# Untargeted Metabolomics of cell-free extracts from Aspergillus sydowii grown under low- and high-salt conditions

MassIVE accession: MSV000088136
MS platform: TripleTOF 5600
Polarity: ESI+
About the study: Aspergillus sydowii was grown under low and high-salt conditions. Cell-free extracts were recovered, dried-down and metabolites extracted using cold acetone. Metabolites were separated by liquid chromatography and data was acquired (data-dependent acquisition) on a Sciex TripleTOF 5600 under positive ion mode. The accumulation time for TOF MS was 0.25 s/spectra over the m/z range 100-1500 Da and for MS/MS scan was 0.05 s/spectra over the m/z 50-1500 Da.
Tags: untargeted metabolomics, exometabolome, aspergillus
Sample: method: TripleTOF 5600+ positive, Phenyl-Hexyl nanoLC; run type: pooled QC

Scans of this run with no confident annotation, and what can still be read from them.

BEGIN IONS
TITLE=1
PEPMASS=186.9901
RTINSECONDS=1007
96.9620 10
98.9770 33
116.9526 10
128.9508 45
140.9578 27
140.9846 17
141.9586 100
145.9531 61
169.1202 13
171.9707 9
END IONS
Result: Reads as inorganic or metal-containing ion. (p = 0.80)

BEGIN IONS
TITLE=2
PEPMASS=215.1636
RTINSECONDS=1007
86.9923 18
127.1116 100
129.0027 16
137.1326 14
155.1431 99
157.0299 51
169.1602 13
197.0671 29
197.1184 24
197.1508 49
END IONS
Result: C12H23O3+; most likely C12H22O3 as [M+H]+. No structure assigned. (p = 0.83).
Assigned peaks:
155.1431: C10H19O+
137.1326: C10H17+
127.1116: C8H15O+
Ranked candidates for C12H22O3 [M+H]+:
3-Oxododecanoic acid, CCCCCCCCCC(=O)CC(=O)O, p=14%
5-oxododecanoic Acid, CCCCCCCC(=O)CCCC(=O)O, p=13%
9-keto lauric acid, CCCC(=O)CCCCCCCC(=O)O, p=9%
none of these, p=64%

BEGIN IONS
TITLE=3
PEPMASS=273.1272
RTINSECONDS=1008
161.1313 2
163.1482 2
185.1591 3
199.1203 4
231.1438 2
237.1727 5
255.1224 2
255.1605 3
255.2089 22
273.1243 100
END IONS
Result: Low-mass fragments fit 163.1482 C12H19+. No formula scored well. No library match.

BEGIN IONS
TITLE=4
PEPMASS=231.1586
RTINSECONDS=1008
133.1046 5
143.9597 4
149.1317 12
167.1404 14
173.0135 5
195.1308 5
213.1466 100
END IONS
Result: The ion is C12H23O4+. Another ion of the same compound would help confirm this.

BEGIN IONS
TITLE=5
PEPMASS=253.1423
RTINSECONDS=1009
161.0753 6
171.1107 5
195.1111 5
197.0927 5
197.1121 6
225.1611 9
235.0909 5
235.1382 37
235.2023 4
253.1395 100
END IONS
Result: The ion is C12H22NaO4+. Another ion of the same compound would help confirm this.

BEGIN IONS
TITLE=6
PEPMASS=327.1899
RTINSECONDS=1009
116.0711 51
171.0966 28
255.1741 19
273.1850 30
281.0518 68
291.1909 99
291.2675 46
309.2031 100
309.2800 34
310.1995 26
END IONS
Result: Tentative composition C16H27N2O5+. A better scan would help confirm this. Some main peaks are unassigned, so the spectrum may be mixed.

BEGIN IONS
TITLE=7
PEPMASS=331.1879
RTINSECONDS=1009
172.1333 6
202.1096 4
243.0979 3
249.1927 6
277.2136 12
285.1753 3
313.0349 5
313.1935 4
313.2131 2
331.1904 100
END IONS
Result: Tentative composition C20H27O4+. A better scan would help confirm this.

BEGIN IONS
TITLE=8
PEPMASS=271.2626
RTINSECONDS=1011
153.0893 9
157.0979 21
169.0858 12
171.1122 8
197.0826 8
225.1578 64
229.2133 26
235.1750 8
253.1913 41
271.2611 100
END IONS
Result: Tentative composition C17H35O2+.

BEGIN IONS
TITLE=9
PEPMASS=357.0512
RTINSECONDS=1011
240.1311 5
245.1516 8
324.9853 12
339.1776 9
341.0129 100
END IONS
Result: Reads as siloxane background ion. A better scan would help confirm this. (p = 0.89)

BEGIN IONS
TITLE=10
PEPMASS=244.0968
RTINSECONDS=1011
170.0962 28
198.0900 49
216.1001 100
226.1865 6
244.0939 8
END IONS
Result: Tentatively 2-(2-formylpyrrol-1-yl)-3-phenylpropanoic acid, O=Cc1cccn1C(Cc1ccccc1)C(=O)O (C14H13NO3, [M+H]+). (p = 0.66).
Assigned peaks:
244.0939: C14H14NO3+ precursor
216.1001: C13H14NO2+
198.0900: C13H12NO+
170.0962: C12H12N+
Ranked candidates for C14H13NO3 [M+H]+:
2-(2-formylpyrrol-1-yl)-3-phenylpropanoic acid, O=Cc1cccn1C(Cc1ccccc1)C(=O)O, p=66%
O=C(O)C1=CCC2C(Cc3ccccc3)C(=O)N12, p=4%
none of these, p=30%

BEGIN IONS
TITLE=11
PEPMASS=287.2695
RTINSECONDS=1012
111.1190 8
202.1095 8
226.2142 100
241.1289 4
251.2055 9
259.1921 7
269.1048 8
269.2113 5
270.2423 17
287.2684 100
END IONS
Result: C16H35N2O2+; most likely C16H34N2O2 as [M+H]+. No structure assigned.

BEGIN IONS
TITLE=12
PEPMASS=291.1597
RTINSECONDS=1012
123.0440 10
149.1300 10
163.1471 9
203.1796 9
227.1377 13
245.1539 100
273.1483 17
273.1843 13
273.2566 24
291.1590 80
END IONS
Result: The ion is C17H23O4+. A better scan would help confirm this. (p = 0.96).
Assigned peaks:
291.1590: C17H23O4+ precursor
273.1483: C17H21O3+
245.1539: C16H21O2+
203.1796: C15H23+
163.1471: C12H19+
123.0440: C7H7O2+

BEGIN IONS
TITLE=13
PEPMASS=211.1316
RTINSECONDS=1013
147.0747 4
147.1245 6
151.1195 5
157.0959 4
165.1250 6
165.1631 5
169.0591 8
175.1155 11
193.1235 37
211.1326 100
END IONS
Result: C12H19O3+; most likely C12H18O3 as [M+H]+. No structure assigned.

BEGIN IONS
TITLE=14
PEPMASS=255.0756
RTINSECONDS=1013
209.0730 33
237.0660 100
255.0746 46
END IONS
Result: Tentative composition C14H11N2O3+. This spectrum alone may not be enough to confirm it. (p = 0.64).
Assigned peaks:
255.0746: C14H11N2O3+ precursor
237.0660: C14H9N2O2+
Ranked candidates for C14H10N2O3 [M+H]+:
9H-Pyrido(3,4-b)indole-3-carboxylic acid, 1-acetyl-, CC(=O)c1nc(C(=O)O)cc2c1[nH]c1ccccc12, p=8%
O=C(O)c1cc2c([nH]c3ccccc32)c(C=CO)n1 (in silico), p=3%
none of these, p=89%

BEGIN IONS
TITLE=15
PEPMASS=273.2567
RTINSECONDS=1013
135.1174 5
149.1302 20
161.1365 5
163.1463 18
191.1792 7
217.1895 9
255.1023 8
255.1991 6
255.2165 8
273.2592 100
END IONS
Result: The ion is C20H33+.
